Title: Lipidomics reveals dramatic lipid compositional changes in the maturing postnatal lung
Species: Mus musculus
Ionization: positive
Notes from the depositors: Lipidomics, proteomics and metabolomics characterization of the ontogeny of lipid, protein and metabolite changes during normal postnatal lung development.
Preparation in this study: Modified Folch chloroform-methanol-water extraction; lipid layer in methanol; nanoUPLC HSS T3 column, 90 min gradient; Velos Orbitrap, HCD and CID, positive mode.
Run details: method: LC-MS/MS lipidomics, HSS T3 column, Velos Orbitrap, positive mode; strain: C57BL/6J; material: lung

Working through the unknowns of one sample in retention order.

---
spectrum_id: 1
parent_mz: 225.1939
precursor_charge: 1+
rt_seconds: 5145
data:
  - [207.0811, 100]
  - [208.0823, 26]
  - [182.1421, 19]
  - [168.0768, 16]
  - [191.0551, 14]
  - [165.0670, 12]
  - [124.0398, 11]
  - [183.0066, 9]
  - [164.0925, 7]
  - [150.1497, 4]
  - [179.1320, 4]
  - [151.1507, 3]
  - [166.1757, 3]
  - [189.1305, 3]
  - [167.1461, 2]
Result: Ion formula C13H25N2O+; adduct and structure open. A better scan would help confirm this. Some main peaks are unassigned, so the spectrum may be mixed.

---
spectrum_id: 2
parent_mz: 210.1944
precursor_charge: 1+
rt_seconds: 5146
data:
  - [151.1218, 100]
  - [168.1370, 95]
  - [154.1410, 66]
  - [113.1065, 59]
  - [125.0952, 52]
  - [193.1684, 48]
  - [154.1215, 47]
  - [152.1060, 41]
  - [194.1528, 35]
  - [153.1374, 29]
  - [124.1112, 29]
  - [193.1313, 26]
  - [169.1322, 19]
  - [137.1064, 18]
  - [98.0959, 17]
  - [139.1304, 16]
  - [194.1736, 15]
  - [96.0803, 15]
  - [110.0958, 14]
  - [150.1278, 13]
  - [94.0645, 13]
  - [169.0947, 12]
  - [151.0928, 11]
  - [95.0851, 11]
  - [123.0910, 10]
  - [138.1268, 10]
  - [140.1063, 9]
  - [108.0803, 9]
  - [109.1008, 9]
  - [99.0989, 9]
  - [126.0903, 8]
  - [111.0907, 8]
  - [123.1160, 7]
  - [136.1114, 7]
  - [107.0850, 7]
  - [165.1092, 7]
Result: Precursor loses NH3 to 193.1684, C3H9N to 151.1218. Ion formula C12H24N3+; adduct and structure open. A better scan would help confirm this.

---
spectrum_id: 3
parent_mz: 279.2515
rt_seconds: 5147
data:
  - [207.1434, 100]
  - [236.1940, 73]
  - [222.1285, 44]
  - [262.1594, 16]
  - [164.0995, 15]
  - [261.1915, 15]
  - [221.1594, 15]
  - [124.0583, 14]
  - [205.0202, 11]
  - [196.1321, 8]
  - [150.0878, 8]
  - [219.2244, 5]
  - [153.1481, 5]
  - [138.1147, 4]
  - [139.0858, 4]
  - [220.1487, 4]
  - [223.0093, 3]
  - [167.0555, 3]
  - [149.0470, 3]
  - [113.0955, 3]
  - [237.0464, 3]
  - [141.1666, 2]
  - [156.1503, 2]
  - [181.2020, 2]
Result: Tentative composition C16H31N4+. A better scan would help confirm this. Some main peaks are unassigned, so the spectrum may be mixed.

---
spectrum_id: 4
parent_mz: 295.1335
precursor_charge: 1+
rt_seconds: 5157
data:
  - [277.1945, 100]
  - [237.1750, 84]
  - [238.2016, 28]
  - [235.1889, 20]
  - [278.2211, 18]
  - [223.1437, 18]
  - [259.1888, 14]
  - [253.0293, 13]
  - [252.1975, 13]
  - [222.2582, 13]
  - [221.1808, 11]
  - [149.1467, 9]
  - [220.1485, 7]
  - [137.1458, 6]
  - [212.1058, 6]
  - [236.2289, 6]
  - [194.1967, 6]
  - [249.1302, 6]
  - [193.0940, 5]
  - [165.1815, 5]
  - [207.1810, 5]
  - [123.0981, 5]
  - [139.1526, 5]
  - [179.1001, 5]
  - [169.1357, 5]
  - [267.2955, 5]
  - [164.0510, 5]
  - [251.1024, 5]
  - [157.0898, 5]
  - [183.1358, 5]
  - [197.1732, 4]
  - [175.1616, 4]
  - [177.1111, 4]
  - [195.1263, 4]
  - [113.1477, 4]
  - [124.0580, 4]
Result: Likely siloxane background ion. A better scan would help confirm this.

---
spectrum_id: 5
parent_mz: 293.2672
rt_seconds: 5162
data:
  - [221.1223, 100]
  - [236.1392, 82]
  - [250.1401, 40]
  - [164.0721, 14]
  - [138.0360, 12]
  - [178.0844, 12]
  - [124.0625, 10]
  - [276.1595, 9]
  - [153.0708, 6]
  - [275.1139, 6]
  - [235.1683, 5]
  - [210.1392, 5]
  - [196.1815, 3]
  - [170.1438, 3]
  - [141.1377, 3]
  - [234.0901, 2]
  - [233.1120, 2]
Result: Ion formula C17H33N4+; adduct and structure open. A better scan would help confirm this. Some main peaks are unassigned, so the spectrum may be mixed.

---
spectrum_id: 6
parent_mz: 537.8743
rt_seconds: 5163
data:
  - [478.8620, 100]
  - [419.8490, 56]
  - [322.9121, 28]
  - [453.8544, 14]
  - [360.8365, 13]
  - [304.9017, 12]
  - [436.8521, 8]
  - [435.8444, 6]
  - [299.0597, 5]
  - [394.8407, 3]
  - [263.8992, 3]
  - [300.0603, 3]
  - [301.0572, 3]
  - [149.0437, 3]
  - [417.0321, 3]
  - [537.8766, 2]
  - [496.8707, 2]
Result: Likely inorganic or metal-containing ion.

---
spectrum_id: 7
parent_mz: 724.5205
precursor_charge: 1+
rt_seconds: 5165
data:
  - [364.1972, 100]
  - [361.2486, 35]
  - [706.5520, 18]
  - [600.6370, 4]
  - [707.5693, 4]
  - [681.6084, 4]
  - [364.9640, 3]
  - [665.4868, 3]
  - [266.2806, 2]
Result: Likely the lipid PE 36:3 (C41H76NO8P, [M+H-H2O]+). A better scan would help confirm this.

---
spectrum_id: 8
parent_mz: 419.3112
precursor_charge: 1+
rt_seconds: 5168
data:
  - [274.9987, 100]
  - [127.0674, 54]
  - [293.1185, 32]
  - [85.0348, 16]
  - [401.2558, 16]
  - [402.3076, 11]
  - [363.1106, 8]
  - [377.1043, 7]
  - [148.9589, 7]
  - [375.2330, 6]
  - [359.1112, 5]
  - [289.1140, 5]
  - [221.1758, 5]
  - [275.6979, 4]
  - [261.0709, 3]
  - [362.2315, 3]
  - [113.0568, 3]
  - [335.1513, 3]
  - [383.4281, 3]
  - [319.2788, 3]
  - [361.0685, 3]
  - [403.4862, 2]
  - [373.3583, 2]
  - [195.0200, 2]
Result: Tentative composition C26H43O4+. A better scan would help confirm this. Some main peaks are unassigned, so the spectrum may be mixed.

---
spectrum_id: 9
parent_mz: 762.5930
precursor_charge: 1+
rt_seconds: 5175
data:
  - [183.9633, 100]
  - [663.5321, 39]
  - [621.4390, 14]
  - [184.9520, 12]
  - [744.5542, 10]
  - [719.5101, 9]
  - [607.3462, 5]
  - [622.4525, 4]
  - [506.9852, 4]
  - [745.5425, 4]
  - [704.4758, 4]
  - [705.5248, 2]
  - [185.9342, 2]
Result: Tentative composition C42H85NO8P+. Class: Glycerophospholipids.

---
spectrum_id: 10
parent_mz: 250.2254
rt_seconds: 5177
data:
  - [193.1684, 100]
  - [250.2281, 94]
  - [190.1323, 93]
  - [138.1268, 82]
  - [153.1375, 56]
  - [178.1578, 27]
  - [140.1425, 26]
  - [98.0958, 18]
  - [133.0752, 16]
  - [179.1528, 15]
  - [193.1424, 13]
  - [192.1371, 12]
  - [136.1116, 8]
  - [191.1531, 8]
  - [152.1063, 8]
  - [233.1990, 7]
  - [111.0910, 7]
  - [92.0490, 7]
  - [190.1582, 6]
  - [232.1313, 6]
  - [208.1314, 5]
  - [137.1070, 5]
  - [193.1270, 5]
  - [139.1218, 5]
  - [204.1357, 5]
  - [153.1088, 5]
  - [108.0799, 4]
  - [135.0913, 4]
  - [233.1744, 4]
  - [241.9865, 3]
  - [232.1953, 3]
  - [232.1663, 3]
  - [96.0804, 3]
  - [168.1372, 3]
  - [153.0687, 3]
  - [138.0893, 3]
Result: Low-mass fragments fit 153.1375 C9H17N2+, 140.1425 C9H18N+, 138.1268 C9H16N+.

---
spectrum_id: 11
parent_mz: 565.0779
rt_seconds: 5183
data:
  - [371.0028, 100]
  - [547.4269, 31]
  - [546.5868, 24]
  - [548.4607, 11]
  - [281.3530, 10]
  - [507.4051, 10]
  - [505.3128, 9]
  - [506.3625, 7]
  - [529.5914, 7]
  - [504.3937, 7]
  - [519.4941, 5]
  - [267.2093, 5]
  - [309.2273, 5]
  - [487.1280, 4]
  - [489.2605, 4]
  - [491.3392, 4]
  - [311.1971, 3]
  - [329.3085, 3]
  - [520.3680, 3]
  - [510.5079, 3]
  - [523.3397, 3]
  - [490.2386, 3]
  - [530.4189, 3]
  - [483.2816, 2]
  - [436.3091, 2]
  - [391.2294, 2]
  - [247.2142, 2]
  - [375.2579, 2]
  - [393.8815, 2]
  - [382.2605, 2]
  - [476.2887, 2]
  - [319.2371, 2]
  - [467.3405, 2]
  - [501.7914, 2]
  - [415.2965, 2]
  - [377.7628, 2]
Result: [M+H]+ of C16H26N2O16P2; a weak lead is dTDP-D-glucose, Cc1cn(C2CC(O)C(COP(=O)(O)OP(=O)(O)OC3OC(CO)C(O)C(O)C3O)O2)c(=O)[nH]c1=O or something close to it.
Candidates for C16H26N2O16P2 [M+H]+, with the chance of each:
dTDP-D-glucose, Cc1cn(C2CC(O)C(COP(=O)(O)OP(=O)(O)OC3OC(CO)C(O)C(O)C3O)O2)c(=O)[nH]c1=O (0.56)
none of these (0.44)

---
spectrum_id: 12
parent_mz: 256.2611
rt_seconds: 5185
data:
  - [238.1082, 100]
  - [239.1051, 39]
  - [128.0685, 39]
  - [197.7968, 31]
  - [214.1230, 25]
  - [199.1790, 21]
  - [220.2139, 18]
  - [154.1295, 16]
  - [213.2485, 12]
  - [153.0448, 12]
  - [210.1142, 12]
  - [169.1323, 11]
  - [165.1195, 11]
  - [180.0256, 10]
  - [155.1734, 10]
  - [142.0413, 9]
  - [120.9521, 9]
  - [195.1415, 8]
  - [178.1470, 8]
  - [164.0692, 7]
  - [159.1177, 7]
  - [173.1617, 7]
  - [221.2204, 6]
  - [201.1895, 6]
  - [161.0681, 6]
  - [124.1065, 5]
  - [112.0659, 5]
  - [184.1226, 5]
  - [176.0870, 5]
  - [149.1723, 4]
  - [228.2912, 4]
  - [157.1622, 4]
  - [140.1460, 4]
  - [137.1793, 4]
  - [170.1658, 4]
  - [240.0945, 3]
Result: Tentative composition C16H34NO+. Some main peaks are unassigned, so the spectrum may be mixed.

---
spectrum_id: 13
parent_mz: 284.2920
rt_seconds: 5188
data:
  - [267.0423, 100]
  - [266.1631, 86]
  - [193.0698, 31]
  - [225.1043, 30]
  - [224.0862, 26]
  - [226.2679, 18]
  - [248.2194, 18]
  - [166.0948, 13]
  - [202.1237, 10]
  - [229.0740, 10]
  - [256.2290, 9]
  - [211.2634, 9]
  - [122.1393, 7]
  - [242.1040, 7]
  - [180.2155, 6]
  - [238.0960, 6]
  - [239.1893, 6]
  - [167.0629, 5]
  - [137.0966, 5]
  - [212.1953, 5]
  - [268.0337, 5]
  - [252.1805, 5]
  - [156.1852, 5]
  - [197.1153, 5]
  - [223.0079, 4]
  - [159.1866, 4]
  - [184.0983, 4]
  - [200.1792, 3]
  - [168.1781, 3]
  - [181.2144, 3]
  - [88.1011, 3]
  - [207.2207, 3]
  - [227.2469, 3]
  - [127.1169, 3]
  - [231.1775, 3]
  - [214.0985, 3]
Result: Tentative composition C18H38NO+. Some main peaks are unassigned, so the spectrum may be mixed.

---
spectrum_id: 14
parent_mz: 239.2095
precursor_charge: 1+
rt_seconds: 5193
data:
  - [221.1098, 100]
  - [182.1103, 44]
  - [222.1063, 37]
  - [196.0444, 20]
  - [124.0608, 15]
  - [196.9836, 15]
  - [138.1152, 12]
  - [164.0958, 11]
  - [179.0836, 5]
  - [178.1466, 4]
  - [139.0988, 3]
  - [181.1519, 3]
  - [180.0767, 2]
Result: Ion formula C14H27N2O+; adduct and structure open. A better scan would help confirm this. Some main peaks are unassigned, so the spectrum may be mixed.

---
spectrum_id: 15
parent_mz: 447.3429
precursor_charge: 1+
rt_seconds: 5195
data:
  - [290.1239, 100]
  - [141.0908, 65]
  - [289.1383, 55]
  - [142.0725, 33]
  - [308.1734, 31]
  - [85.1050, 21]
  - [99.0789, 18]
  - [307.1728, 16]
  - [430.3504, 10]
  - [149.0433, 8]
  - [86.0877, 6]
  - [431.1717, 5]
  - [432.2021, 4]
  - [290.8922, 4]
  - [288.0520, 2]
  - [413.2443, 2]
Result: Peaks explained: 141.0908 C8H13O2+, 99.0789 C6H11O+. Tentative composition C28H47O4+. Some main peaks are unassigned, so the spectrum may be mixed.

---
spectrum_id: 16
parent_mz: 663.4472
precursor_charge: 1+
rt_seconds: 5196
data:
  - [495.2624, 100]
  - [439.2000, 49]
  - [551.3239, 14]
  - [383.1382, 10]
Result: [M+H]+ of C42H63O4P; probably Tris(2,4-di-tert-butylphenyl)phosphate, CC(C)(C)c1ccc(OP(=O)(Oc2ccc(C(C)(C)C)cc2C(C)(C)C)Oc2ccc(C(C)(C)C)cc2C(C)(C)C)c(C(C)(C)C)c1 or a near isomer. Class: Organic phosphoric acids and derivatives.
Candidates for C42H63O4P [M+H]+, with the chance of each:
Tris(2,4-di-tert-butylphenyl)phosphate, CC(C)(C)c1ccc(OP(=O)(Oc2ccc(C(C)(C)C)cc2C(C)(C)C)Oc2ccc(C(C)(C)C)cc2C(C)(C)C)c(C(C)(C)C)c1 (0.43)
tris(3,5-ditert-butylphenyl) phosphate, CC(C)(C)c1cc(OP(=O)(Oc2cc(C(C)(C)C)cc(C(C)(C)C)c2)Oc2cc(C(C)(C)C)cc(C(C)(C)C)c2)cc(C(C)(C)C)c1 (0.03)
none of these (0.54)
